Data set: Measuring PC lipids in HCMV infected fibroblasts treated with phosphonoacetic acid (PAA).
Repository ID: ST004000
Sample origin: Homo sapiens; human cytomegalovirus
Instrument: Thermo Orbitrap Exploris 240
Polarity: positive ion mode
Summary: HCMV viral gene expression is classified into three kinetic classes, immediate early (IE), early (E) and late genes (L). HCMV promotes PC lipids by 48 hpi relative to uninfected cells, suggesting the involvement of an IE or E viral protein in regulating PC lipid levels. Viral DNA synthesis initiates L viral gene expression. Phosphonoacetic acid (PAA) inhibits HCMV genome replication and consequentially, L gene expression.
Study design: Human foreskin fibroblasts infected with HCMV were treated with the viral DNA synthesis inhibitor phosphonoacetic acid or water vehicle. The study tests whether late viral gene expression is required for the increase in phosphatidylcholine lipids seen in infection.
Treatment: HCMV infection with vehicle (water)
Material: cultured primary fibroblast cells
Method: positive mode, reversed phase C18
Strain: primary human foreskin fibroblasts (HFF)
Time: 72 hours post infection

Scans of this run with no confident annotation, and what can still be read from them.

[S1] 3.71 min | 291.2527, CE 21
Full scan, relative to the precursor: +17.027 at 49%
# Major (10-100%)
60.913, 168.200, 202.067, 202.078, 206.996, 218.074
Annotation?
Best ion formula, uncertain: C16H35O4+. A better scan would help confirm this. Much of the strong signal is not assigned to this ion.

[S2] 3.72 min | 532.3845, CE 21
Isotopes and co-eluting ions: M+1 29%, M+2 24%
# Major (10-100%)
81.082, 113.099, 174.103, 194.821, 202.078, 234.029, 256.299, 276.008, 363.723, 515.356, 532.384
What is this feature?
Tentatively CC(C)(C)CC(C)(C)c1ccc(OCCOCCOCCOCCOCCOCCOCCO)cc1 (C28H50O8, [M+NH4]+). A better scan would help confirm this. Estimated probability 0.62.
Possible structures for C28H50O8 [M+NH4]+ (probability): 0.62 CC(C)(C)CC(C)(C)c1ccc(OCCOCCOCCOCCOCCOCCOCCO)cc1; 0.04 CCCCCC(C)(C)c1ccc(OCCOCCOCCOCCOCCOCCOCCO)cc1; 0.34 other
Peak formulas, by exact mass: 202.078 C16H10+•; 256.299 C17H38N+; 515.356 C28H51O8+ loss of NH3; 532.384 precursor

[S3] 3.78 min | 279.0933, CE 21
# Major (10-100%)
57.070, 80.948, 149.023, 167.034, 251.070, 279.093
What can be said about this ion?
Best ion formula, uncertain: C18H16OP+. This spectrum alone may not be enough to confirm it. Much of the strong signal is not assigned to this ion. The spectrum may be mixed.

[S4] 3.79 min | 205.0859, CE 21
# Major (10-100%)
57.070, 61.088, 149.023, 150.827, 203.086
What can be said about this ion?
Best ion formula, uncertain: C12H13O3+.

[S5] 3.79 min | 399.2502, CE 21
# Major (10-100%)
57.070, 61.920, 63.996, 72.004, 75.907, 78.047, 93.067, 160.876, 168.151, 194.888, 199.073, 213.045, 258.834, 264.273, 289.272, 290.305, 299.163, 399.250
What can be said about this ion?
[M+H]+ of C18H39O7P; probably Tri(butoxyethyl)phosphate, CCCCOCCOP(=O)(OCCOCCCC)OCCOCCCC or a near isomer.

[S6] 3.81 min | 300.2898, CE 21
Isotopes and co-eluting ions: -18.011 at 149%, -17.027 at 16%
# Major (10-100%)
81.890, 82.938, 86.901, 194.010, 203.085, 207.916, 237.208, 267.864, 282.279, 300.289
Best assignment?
C18H38NO2+; most likely C18H37NO2 as [M+H]+. No structure assigned. Much of the strong signal is not assigned to this ion.

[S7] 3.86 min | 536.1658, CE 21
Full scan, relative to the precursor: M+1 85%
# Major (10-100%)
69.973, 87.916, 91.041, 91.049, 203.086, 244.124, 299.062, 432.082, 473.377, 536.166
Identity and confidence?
Reads as siloxane background ion. A better scan would help confirm this. Estimated probability 0.93.

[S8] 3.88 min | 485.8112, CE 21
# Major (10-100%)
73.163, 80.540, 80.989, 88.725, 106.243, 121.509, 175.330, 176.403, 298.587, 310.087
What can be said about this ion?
Reads as inorganic or metal-containing ion. A better scan would help confirm this. Estimated probability 0.78.

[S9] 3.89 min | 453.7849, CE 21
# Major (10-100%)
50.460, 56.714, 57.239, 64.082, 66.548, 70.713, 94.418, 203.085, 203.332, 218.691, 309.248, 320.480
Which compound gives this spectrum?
Reads as inorganic or metal-containing ion. A better scan would help confirm this. Estimated probability 0.78.

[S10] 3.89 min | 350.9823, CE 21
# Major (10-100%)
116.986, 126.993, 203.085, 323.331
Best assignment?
Reads as inorganic or metal-containing ion. A better scan would help confirm this. Estimated probability 0.78.

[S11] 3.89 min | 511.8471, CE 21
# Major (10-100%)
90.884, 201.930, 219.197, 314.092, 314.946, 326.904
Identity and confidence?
Reads as inorganic or metal-containing ion. Estimated probability 0.65.

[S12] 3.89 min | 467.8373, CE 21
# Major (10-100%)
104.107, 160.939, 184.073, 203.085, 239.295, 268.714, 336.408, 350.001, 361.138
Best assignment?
Reads as inorganic or metal-containing ion. A better scan would help confirm this. Estimated probability 0.78.

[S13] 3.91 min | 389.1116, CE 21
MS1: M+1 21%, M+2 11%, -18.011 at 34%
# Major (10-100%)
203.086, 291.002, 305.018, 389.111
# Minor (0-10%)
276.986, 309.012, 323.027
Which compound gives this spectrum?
Reads as metal adduct ion. Estimated probability 0.75.

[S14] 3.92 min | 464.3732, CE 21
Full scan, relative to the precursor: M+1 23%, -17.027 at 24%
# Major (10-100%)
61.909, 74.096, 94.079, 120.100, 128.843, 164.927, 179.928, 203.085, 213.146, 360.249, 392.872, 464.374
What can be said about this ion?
Best ion formula, uncertain: C28H50NO4+. A better scan would help confirm this.

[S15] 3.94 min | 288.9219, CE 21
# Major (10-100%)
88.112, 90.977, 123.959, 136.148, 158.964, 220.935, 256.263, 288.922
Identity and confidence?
Reads as inorganic or metal-containing ion. Estimated probability 0.80.

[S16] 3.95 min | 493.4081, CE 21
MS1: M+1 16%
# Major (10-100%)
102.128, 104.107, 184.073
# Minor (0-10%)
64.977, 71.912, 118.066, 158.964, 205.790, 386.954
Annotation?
No confident match or formula.
